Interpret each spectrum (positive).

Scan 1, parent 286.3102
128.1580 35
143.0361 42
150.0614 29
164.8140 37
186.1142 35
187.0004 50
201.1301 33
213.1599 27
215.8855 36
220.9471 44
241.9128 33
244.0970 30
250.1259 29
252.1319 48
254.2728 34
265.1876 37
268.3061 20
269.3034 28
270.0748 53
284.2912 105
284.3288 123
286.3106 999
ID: Ion formula probably C18H40NO+. A better scan would help confirm this. It comes off at 7.3 min.

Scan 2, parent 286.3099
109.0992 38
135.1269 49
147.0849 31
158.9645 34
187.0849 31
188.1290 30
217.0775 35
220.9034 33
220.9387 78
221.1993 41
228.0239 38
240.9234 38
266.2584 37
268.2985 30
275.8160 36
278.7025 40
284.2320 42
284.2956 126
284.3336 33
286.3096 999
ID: The ion is C18H40NO+. A better scan would help confirm this. It comes off at 9.4 min.

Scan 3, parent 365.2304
127.0338 11
133.0991 22
137.0911 13
145.9861 12
154.1309 10
158.9620 25
175.0454 10
207.1765 13 "C14H23O+"
214.9173 10
224.2793 11
226.9526 27
238.8700 13
247.1381 12
257.0763 12
261.1808 85 "C15H26NaO2+"
262.1803 18
263.1867 11
271.8798 9
279.1932 155
280.1947 31
289.1450 10
294.1311 9
300.8820 14
304.3320 11
305.2052 15 "C17H30NaO3+ (C2H4O2 lost)"
308.8484 10
321.2039 198
322.2050 38
323.2143 11
324.1006 11
338.8734 10
339.9698 10
343.0962 11
363.1855 9
365.2299 999 "precursor"
ID: C19H34NaO5+; most likely C19H34O5 as [M+Na]+. No structure assigned. It comes off at 7.8 min.

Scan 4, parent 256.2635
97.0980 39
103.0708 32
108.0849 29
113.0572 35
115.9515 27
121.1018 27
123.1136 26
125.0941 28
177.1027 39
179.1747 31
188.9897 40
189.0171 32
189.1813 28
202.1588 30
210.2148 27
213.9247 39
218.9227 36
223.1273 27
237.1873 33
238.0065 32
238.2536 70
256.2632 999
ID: Ion formula probably C16H34NO+. It comes off at 9.1 min.

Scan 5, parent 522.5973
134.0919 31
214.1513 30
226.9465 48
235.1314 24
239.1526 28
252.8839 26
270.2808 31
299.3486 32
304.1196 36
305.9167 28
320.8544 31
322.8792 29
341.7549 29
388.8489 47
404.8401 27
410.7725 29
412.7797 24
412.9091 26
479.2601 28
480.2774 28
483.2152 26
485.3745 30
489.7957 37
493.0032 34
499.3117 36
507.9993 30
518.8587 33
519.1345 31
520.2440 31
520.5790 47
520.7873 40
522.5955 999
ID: Ion formula probably C36H76N+. It comes off at 9.3 min.

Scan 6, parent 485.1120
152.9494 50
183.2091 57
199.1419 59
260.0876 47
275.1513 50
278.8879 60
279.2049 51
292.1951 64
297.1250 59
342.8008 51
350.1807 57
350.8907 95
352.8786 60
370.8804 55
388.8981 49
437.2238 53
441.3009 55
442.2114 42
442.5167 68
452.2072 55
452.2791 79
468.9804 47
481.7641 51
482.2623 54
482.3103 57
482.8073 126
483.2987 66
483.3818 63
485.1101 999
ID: Ion formula probably C23H21F3N2NaO3S+. This ion alone may not settle the call. It comes off at 7.6 min.

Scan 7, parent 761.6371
132.0534 66
150.0832 67
152.0671 69 "C6H11NNaO2+"
177.0522 74
177.1264 71
179.1293 71 "C8H19O4+"
206.1484 88
210.0387 71
219.1641 94
221.1737 123 "C11H25O4+"
236.1583 79
250.1783 67
262.1801 123
277.1889 86
308.8622 76
323.2267 66 "C16H32N2NaO3+"
350.0990 79
369.3032 66
374.3066 74
389.2452 88
390.2939 84 "C22H41NNaO3+"
392.3120 999
393.3185 288
394.3312 91
409.3101 84
424.9062 76
455.2727 74
460.7717 71
492.8670 69
517.3736 66
535.2996 71
684.8295 72
691.0154 69
692.7954 83
715.7177 72
717.1507 66
ID: Ion formula probably C44H86N2NaO6+. A better scan would help confirm this. It comes off at 7.4 min.

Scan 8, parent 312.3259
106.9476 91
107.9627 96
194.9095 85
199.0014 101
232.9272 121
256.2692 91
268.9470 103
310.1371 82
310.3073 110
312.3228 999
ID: Ion formula probably C20H42NO+. A better scan would help confirm this. It comes off at 9.5 min.

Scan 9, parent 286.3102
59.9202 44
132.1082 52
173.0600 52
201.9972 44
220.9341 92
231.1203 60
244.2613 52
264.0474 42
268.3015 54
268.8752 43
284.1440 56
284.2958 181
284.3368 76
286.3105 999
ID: Ion formula probably C18H40NO+. It comes off at 8.9 min.

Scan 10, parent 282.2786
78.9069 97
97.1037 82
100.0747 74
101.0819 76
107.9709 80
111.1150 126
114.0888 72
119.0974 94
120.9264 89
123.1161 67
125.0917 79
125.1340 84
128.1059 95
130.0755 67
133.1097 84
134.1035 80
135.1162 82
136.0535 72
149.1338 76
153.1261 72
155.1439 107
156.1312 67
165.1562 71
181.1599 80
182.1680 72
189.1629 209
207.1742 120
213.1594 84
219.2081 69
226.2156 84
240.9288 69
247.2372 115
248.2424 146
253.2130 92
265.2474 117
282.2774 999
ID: Ion formula probably C18H36NO+. It comes off at 7.9 min.

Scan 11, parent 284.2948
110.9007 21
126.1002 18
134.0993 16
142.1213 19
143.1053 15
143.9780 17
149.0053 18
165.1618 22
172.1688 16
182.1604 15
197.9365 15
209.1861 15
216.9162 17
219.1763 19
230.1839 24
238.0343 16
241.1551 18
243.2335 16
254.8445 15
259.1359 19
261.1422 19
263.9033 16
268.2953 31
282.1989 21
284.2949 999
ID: Ion formula probably C18H38NO+. It comes off at 8.9 min.

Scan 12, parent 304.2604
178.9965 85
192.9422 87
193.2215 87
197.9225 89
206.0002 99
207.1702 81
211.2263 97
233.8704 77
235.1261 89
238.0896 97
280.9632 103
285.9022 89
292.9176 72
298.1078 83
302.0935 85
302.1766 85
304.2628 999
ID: Ion formula probably C18H35NNaO+. This ion alone may not settle the call. It comes off at 8.0 min.

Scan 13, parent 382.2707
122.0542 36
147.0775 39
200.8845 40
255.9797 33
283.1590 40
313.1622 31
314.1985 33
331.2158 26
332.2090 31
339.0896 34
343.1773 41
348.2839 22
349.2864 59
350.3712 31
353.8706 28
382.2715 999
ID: The ion is C23H37NNaO2+. This ion alone may not settle the call. It comes off at 6.8 min.

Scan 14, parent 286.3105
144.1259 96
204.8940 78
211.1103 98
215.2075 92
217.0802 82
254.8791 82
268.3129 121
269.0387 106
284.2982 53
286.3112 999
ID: The ion is C18H40NO+. A better scan would help confirm this. It comes off at 7.8 min.

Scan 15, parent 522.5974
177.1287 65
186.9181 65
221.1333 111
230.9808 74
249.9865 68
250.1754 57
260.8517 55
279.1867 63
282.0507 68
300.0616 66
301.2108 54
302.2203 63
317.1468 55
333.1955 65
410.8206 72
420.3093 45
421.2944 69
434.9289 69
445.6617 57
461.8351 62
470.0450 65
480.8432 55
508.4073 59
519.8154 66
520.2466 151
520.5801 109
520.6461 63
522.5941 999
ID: Ion formula probably C36H76N+. It comes off at 8.8 min.

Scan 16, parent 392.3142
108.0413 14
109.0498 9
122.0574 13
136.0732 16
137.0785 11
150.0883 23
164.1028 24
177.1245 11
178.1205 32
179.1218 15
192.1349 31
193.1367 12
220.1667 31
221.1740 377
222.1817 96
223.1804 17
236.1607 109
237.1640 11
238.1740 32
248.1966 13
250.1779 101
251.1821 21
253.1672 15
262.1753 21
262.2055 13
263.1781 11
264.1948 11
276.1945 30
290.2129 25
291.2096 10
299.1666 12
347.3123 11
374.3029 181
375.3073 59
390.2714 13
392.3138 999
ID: Ion formula probably C24H42NO3+. A better scan would help confirm this. It comes off at 7.4 min.

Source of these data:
Species: Cyanobacteria
MS platform: maXis
Preparation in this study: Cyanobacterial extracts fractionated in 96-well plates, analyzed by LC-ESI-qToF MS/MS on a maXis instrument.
Sample metadata: method: LC-ESI-qToF MS/MS, maXis
Dataset: Cyanobacteria
